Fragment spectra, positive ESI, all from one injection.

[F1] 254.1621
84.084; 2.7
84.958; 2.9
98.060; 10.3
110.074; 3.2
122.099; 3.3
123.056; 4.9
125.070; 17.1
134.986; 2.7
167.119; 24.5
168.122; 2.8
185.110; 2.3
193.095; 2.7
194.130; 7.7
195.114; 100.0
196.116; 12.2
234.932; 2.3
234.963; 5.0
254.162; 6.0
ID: [M+H]+ of C11H19N5O2; a weak lead is Verpacamide A, NC(N)=NCCCC1NC(=O)C2CCCN2C1=O or something close to it. Class: Carboxylic acids and derivatives. Observed at 18 s.
Candidates for C11H19N5O2 [M+H]+, with the chance of each: 65% Verpacamide A, NC(N)=NCCCC1NC(=O)C2CCCN2C1=O; 35% something else
Annotated peaks: 98.060 C5H8NO+; 123.056 C6H7N2O+; 167.119 C9H15N2O+ loss of C2H5N3O; 194.130 C10H16N3O+ loss of CH4N2O; 195.114 C10H15N2O2+ loss of CH5N3; 254.162 C11H20N5O2+ (precursor)

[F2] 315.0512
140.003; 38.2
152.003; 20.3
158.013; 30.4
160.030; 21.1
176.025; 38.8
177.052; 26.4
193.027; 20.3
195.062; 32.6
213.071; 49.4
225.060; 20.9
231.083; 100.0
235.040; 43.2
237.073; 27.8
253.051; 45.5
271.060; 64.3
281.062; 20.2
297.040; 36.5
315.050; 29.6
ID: Ion formula probably C16H11O7+. A better scan would help confirm this. Some main peaks are unassigned, so the spectrum may be mixed. Observed at 24 s.

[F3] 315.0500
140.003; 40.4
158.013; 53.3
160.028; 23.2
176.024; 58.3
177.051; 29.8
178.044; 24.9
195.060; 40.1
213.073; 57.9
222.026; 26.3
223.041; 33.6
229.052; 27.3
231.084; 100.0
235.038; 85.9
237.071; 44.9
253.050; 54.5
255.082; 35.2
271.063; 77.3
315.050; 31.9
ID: Composition C16H11O7+; not identified further. A better scan would help confirm this. Some main peaks are unassigned, so the spectrum may be mixed. Observed at 26 s.

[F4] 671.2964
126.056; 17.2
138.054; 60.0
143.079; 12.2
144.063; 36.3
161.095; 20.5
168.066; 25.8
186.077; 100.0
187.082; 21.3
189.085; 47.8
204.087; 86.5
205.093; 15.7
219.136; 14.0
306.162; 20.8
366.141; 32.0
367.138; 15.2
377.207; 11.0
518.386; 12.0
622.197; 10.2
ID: Ion formula probably C26H47N4O16+. Observed at 35 s.
Annotated peaks: 126.056 C6H8NO2+; 168.066 C8H10NO3+; 186.077 C8H12NO4+; 204.087 C8H14NO5+; 219.136 C9H19N2O4+; 306.162 C19H20N3O+; 366.141 C14H24NO10+; 377.207 C15H29N4O7+

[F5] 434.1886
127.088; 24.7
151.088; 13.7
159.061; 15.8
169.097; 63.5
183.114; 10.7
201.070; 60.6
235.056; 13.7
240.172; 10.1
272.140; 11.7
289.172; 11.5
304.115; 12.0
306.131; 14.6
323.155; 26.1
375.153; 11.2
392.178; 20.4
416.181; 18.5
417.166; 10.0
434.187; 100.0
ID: C17H32N5O4S2+; most likely C17H31N5O4S2 as [M+H]+. No structure assigned. A better scan would help confirm this. Observed at 41 s.
Annotated peaks: 127.088 C6H11N2O+; 151.088 C8H11N2O+; 169.097 C8H13N2O2+; 183.114 C9H15N2O2+; 240.172 C12H22N3O2+; 304.115 C12H22N3O2S2+; 306.131 C12H24N3O2S2+; 323.155 C15H23N4O2S+; 375.153 C15H27N4O3S2+ loss of C2H5NO; 392.178 C15H30N5O3S2+ loss of C2H2O; 416.181 C17H30N5O3S2+ loss of H2O; 417.166 C17H29N4O4S2+ loss of NH3; 434.187 C17H32N5O4S2+ (precursor)

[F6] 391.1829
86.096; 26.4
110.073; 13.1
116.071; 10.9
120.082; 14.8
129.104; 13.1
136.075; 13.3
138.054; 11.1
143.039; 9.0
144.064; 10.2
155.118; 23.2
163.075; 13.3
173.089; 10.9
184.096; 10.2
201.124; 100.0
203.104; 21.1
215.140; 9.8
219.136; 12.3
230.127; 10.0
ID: Ion formula probably C15H27N4O8+. This spectrum alone may not be enough to confirm it. Observed at 45 s.
Candidates for C15H26N4O8 [M+H]+, with the chance of each: 8% Lys-Asp-Glu, NCCCCC(N)C(=O)NC(CC(=O)O)C(=O)NC(CCC(=O)O)C(=O)O; 3% Lys-Glu-Asp, NCCCCC(N)C(=O)NC(CCC(=O)O)C(=O)NC(CC(=O)O)C(=O)O; 89% something else
Annotated peaks: 86.096 C5H12N+; 116.071 C5H10NO2+; 120.082 C8H10N+; 129.104 C6H13N2O+; 155.118 C8H15N2O+; 163.075 C10H11O2+; 201.124 C9H17N2O3+; 203.104 C8H15N2O4+; 215.140 C10H19N2O3+; 219.136 C9H19N2O4+

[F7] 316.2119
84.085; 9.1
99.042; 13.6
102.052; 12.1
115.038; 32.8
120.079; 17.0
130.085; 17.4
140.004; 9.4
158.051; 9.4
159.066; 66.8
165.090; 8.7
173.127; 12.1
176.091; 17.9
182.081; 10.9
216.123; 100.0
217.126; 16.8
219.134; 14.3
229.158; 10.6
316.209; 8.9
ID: C16H30NO5+; most likely C16H29NO5 as [M+H]+. No structure assigned. Observed at 99 s.
Candidates for C16H29NO5 [M+H]+, with the chance of each: 44% COC(=O)CCC(=O)OCCN1C(C)(C)CC(O)CC1(C)C; 9% C=C(CC(=O)OC)OOCCN1C(C)(C)CC(O)CC1(C)C; 4% COC(=O)CCC(=O)OCCN1C(C)(C)CCC(O)C1(C)C; 43% something else
Annotated peaks: 115.038 C5H7O3+; 159.066 C7H11O4+; 176.091 C7H14NO4+; 216.123 C10H18NO4+

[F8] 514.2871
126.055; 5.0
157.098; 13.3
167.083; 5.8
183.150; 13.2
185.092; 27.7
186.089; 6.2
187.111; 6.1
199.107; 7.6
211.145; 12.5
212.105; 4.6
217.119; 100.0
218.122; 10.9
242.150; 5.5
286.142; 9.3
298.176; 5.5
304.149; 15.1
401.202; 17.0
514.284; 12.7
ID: C23H40N5O8+; most likely C23H39N5O8 as [M+H]+. No structure assigned. A better scan would help confirm this. Observed at 102 s.
Annotated peaks: 126.055 C6H8NO2+; 157.098 C7H13N2O2+; 167.083 C8H11N2O2+; 183.150 C10H19N2O+; 185.092 C8H13N2O3+; 211.145 C11H19N2O2+; 217.119 C9H17N2O4+; 242.150 C11H20N3O3+; 298.176 C14H24N3O4+; 401.202 C17H29N4O7+; 514.284 C23H40N5O8+ (precursor)

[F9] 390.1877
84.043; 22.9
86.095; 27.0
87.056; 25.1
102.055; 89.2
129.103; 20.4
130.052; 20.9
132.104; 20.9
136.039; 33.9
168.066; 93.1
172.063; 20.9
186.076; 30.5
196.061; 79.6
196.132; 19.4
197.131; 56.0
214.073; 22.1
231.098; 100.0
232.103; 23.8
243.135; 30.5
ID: Ion formula probably C16H28N3O8+. Observed at 104 s.
Annotated peaks: 87.056 C3H7N2O+; 102.055 C4H8NO2+; 129.103 C6H13N2O+; 132.104 C6H14NO2+; 136.039 C7H6NO2+; 168.066 C8H10NO3+; 186.076 C8H12NO4+; 196.061 C9H10NO4+; 196.132 C11H18NO2+; 197.131 C10H17N2O2+; 214.073 C9H12NO5+; 231.098 C9H15N2O5+; 243.135 C11H19N2O4+

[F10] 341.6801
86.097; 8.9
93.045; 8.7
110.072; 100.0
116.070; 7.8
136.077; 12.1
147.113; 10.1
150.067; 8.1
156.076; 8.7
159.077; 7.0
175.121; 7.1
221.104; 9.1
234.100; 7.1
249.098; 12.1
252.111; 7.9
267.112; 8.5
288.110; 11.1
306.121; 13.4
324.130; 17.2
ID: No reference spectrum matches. Formula: undetermined. By mass alone: 116.070 C5H10NO2+, 86.097 C5H12N+. Observed at 105 s.

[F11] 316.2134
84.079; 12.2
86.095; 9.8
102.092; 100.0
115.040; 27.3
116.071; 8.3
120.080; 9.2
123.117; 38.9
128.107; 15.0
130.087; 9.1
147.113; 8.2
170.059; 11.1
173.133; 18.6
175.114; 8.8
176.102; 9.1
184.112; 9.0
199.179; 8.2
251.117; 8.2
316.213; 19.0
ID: Ion formula probably C16H30NO5+. A better scan would help confirm this. Observed at 107 s.
Candidates for C16H29NO5 [M+H]+, with the chance of each: 25% COC(=O)CCC(=O)OCCN1C(C)(C)CC(O)CC1(C)C; 4% C=C(CC(=O)OC)OOCCN1C(C)(C)CC(O)CC1(C)C; 3% COC(=O)CCC(=O)OCCN1C(C)(C)CCC(O)C1(C)C; 68% something else
Annotated peaks: 102.092 C5H12NO+; 115.040 C5H7O3+; 116.071 C5H10NO2+; 120.080 C8H10N+; 123.117 C9H15+; 128.107 C7H14NO+; 130.087 C6H12NO2+; 173.133 C13H17+; 184.112 C13H14N+; 316.213 C16H30NO5+ (precursor)

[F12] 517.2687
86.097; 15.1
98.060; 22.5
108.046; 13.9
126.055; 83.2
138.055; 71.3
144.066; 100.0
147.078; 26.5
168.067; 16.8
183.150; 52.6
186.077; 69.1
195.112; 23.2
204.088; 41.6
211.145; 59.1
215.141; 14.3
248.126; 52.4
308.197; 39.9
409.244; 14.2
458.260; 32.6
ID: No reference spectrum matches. Formula: undetermined. By mass alone: 144.066 C6H10NO3+, 86.097 C5H12N+. Observed at 107 s.

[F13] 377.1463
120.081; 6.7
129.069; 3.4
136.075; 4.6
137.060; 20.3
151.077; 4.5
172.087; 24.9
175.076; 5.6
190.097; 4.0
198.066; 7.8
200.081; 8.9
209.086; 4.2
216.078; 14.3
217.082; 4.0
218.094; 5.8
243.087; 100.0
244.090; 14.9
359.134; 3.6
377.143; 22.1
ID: [M+H]+ of C17H20N4O6, probably Riboflavin, Cc1cc2nc3c(=O)[nH]c(=O)nc-3n(CC(O)C(O)C(O)CO)c2cc1C. Class: Pteridines and derivatives. Observed at 112 s.
Candidates for C17H20N4O6 [M+H]+, with the chance of each: 89% Riboflavin, Cc1cc2nc3c(=O)[nH]c(=O)nc-3n(CC(O)C(O)C(O)CO)c2cc1C; 11% something else
Annotated peaks: 120.081 C8H10N+; 137.060 C8H9O2+; 172.087 C10H10N3+; 175.076 C11H11O2+; 190.097 C10H12N3O+; 198.066 C11H8N3O+; 200.081 C11H10N3O+; 216.078 C11H10N3O2+; 218.094 C11H12N3O2+; 377.143 C17H21N4O6+ (precursor)

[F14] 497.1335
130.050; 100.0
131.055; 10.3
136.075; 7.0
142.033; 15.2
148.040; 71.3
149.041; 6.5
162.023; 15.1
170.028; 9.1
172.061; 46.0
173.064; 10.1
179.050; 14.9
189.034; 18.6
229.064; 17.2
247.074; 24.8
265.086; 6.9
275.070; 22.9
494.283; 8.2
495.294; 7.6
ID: C20H25N4O9S+; most likely C20H24N4O9S as [M+H]+. No structure assigned. Class: Carboxylic acids and derivatives. Observed at 115 s.
Candidates for C20H24N4O9S [M+H]+, with the chance of each: 10% CC(=O)NC(CCC(=O)NC(CSC(=O)c1ccccc1NC=O)C(=O)NCC(=O)O)C(=O)O (in silico); 90% something else
Annotated peaks: 130.050 C5H8NO3+; 136.075 C8H10NO+; 142.033 C6H8NOS+; 148.040 C8H6NO2+; 162.023 C5H8NO3S+; 170.028 C7H8NO2S+; 172.061 C7H10NO4+

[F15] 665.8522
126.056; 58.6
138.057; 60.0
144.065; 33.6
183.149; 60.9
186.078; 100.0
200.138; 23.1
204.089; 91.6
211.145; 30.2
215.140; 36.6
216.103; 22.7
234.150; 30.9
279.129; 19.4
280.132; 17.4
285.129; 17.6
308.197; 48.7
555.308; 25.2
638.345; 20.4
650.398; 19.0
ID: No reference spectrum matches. Formula: undetermined. By mass alone: 138.057 C7H8NO2+, 126.056 C6H8NO2+. Observed at 115 s.

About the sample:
Sample origin: Mus musculus
Mass spectrometer: impact
Sample: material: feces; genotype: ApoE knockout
Data set: ApoE-Knockout Mice Hypoxia Antibiotics
Repository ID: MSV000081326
